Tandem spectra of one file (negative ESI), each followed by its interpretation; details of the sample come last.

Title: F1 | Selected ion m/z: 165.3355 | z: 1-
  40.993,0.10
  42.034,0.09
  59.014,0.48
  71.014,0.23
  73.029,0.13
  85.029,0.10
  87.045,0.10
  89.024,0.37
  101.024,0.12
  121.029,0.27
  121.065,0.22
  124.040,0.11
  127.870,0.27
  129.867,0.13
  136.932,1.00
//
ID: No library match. Formula: undetermined. Observed at 854 s. Energy setting: 35.

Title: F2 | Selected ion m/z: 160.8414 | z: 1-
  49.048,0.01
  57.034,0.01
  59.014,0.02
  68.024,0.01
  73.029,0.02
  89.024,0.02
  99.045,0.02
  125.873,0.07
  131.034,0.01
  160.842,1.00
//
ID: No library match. Formula: undetermined. Observed at 854 s. Energy setting: 35.

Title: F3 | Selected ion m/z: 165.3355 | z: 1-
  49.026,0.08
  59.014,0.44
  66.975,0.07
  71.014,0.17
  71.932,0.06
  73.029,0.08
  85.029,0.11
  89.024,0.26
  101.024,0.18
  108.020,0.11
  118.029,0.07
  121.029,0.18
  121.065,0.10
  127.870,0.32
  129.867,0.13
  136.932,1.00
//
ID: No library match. Formula: undetermined. Observed at 855 s. Energy setting: 35.

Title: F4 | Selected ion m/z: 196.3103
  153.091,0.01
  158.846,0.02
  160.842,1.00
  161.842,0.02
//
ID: Likely inorganic or metal-containing ion. Observed at 855 s. Energy setting: 35.

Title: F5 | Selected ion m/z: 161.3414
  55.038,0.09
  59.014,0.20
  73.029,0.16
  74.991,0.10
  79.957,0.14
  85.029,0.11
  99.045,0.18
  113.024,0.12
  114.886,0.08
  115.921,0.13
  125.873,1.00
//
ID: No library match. Formula: undetermined. Observed at 855 s. Energy setting: 35.

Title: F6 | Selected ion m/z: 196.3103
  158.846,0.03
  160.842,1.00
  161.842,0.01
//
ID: Likely inorganic or metal-containing ion. Observed at 856 s. Energy setting: 35.

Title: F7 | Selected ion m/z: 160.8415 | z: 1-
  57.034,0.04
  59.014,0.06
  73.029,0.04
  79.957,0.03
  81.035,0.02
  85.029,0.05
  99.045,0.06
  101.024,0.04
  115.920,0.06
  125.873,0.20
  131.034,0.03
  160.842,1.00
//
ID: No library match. Formula: undetermined. Observed at 856 s. Energy setting: 35.

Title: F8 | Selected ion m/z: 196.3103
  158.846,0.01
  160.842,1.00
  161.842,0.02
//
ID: Likely inorganic or metal-containing ion. Observed at 857 s. Energy setting: 35.

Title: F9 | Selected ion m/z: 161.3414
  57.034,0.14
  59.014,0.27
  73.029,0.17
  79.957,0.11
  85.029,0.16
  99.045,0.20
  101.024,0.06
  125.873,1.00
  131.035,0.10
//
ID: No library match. Formula: undetermined. Observed at 858 s. Energy setting: 35.

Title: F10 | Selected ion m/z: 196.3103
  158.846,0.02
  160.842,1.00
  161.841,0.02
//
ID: Likely inorganic or metal-containing ion. Observed at 858 s. Energy setting: 35.

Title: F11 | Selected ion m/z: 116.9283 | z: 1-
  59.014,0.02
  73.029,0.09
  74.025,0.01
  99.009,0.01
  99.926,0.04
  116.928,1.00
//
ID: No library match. Formula: undetermined. Observed at 858 s. Energy setting: 35.

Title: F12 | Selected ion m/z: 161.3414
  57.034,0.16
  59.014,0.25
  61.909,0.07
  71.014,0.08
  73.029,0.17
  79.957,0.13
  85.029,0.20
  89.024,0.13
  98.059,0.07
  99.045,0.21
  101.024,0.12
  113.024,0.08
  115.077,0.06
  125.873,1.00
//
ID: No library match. Formula: undetermined. Observed at 859 s. Energy setting: 35.

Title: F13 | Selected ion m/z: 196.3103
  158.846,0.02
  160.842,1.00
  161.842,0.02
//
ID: Likely inorganic or metal-containing ion. Observed at 859 s. Energy setting: 35.

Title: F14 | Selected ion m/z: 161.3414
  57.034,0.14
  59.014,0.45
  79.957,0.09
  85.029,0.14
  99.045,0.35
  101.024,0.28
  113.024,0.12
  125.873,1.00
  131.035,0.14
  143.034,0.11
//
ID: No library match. Formula: undetermined. Observed at 859 s. Energy setting: 35.

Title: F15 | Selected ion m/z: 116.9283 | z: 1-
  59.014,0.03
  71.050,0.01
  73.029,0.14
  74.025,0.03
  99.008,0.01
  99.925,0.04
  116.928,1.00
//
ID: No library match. Formula: undetermined. Observed at 860 s. Energy setting: 35.

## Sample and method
Mass spectrometer: Thermo Orbitrap Exploris 480
Run type: pooled QC
This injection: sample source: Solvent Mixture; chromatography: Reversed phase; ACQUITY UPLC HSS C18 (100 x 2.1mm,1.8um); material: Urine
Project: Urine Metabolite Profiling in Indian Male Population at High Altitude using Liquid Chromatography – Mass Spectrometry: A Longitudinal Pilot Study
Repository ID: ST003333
